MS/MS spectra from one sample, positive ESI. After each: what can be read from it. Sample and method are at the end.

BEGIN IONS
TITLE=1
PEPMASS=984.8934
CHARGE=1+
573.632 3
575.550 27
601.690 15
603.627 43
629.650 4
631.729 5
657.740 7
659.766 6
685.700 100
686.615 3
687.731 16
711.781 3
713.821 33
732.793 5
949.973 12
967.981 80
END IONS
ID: Tentative composition C63H118NO6+. It comes off at 1778 s.

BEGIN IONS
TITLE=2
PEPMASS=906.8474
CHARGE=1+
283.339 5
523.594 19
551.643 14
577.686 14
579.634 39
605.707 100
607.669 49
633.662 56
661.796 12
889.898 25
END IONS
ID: Tentative composition C57H112NO6+. It comes off at 1781 s.

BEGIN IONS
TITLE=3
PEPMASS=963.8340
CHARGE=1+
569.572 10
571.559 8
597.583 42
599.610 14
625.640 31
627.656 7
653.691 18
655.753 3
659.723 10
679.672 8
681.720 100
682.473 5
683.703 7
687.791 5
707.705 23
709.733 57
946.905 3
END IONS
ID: Tentative composition C61H112NaO6+. A better scan would help confirm this. It comes off at 1784 s.

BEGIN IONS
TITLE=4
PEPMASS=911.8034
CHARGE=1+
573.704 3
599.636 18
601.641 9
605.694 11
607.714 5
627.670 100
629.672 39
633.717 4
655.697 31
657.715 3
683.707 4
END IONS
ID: The ion is C57H108NaO6+. A better scan would help confirm this. It comes off at 1786 s.

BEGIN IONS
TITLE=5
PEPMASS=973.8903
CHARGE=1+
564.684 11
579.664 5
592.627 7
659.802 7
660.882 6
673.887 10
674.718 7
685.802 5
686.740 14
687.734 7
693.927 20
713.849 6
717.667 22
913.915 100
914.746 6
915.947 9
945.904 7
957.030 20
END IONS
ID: Tentative composition C61H117N2O6+. This ion alone may not settle the call. It comes off at 1787 s.

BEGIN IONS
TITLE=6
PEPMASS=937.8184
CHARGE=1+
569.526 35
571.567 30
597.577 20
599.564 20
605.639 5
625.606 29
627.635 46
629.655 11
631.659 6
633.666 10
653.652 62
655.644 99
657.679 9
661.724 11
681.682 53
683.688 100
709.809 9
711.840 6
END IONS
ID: Tentative composition C59H110NaO6+. This ion alone may not settle the call. It comes off at 1794 s.

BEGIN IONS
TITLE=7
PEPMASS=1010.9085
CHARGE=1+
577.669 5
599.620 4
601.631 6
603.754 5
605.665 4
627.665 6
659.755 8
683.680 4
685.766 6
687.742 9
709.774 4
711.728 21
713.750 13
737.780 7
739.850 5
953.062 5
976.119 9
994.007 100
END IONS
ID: Tentative composition C65H120NO6+. Some main peaks are unassigned, so the spectrum may be mixed. It comes off at 1796 s.

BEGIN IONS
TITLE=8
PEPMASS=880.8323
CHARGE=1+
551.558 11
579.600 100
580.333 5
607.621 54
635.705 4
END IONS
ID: The ion is C55H110NO6+. A better scan would help confirm this. It comes off at 1799 s.

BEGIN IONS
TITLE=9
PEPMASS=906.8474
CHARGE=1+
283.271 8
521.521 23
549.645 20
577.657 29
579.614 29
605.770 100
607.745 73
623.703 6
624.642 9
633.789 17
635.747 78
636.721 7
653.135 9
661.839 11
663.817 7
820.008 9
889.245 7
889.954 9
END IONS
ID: Tentative composition C57H112NO6+. It comes off at 1802 s.

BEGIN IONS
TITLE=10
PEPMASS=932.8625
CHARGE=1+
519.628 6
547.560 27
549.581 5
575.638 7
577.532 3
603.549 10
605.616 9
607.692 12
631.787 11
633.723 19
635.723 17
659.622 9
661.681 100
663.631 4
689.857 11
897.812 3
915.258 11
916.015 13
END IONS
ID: Tentative composition C59H114NO6+. It comes off at 1804 s.

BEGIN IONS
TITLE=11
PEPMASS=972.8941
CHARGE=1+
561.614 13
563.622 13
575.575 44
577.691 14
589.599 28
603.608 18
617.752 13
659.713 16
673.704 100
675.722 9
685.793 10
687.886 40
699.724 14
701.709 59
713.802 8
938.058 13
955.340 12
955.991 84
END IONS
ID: Tentative composition C62H118NO6+. It comes off at 1805 s.

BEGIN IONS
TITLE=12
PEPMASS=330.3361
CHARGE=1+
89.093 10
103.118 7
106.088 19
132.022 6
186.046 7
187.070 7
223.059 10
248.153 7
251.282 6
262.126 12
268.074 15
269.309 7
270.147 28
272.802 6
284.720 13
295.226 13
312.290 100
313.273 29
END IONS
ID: Tentative composition C20H44NO2+. It comes off at 1806 s.

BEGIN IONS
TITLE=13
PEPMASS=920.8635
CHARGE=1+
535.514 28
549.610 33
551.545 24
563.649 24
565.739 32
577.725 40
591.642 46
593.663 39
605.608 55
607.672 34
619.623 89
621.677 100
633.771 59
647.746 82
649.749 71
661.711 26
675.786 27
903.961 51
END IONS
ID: Tentative composition C58H114NO6+. It comes off at 1811 s.

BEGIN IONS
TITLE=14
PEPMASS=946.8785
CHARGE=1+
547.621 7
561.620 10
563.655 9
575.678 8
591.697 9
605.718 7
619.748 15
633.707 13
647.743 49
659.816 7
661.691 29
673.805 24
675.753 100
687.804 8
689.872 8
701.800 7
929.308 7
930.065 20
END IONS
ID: Tentative composition C60H116NO6+. It comes off at 1817 s.

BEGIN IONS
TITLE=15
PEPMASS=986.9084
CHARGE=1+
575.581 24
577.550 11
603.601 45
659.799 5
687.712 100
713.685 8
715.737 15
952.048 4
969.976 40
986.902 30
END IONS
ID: Tentative composition C63H120NO6+. A better scan would help confirm this. It comes off at 1820 s.

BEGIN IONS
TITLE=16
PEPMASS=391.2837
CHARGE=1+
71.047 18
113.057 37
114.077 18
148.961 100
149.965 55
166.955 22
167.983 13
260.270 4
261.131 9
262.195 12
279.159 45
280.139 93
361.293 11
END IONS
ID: Tentative composition C24H39O4+. Some main peaks are unassigned, so the spectrum may be mixed. It comes off at 1821 s.

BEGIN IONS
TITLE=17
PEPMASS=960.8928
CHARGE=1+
549.568 17
577.618 35
659.797 4
661.714 33
687.750 37
689.892 8
715.884 4
925.904 14
943.869 100 C61H115O6+ (NH3 lost)
944.721 4
END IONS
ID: Tentative composition C61H118NO6+. A better scan would help confirm this. Confidence 0.75. It comes off at 1823 s.

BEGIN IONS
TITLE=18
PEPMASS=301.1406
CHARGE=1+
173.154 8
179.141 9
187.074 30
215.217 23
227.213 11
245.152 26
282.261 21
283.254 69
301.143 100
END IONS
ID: Tentative composition C16H22NaO4+. It comes off at 1825 s.

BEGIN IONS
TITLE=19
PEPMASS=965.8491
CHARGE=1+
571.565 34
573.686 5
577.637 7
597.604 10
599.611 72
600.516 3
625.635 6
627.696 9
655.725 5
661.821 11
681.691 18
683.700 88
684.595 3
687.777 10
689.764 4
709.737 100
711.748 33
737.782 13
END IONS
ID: Tentative composition C61H114NaO6+. This ion alone may not settle the call. It comes off at 1830 s.

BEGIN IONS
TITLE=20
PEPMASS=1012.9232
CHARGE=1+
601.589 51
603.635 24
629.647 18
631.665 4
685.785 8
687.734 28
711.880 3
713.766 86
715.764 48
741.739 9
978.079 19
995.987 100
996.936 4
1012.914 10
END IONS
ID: Tentative composition C65H122NO6+. A better scan would help confirm this. It comes off at 1834 s.

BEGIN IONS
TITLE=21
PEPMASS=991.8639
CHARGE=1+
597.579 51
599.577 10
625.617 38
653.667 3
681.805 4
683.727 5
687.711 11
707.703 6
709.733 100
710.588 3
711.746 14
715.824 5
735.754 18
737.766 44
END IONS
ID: The ion is C63H116NaO6+. A better scan would help confirm this. It comes off at 1835 s.

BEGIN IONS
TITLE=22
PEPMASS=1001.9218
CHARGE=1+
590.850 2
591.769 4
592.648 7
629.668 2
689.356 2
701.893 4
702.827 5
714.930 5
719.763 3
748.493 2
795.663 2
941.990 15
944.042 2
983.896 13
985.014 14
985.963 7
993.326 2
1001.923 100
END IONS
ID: Tentative composition C63H121N2O6+. This ion alone may not settle the call. It comes off at 1837 s.

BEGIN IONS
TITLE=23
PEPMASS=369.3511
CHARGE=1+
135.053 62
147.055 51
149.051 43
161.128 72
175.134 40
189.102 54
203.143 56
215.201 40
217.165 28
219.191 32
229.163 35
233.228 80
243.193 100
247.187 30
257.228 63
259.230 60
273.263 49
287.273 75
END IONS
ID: The ion is C27H45+. A better scan would help confirm this. Some main peaks are unassigned, so the spectrum may be mixed. It comes off at 1850 s.

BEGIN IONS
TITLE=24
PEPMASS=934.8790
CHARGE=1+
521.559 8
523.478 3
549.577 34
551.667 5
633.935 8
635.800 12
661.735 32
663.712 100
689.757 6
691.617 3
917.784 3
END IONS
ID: Tentative composition C59H116NO6+. It comes off at 1852 s.

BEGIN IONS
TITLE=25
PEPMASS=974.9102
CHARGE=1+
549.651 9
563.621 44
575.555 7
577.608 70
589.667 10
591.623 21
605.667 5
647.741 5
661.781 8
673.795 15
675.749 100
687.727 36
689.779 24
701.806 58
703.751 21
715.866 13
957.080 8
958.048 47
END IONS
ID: Tentative composition C62H120NO6+. It comes off at 1855 s.

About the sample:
Organism: Homo sapiens
Acquired on: LTQ Orbitrap Velos
This injection: method: positive ion mode lipidomics, LC-MS/MS; time: 72 h; material: cultured cells (lipid extract); dose: 30 uM; strain: Huh7 cell line
Data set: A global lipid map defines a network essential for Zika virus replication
Keywords: lipidomics, Zika virus
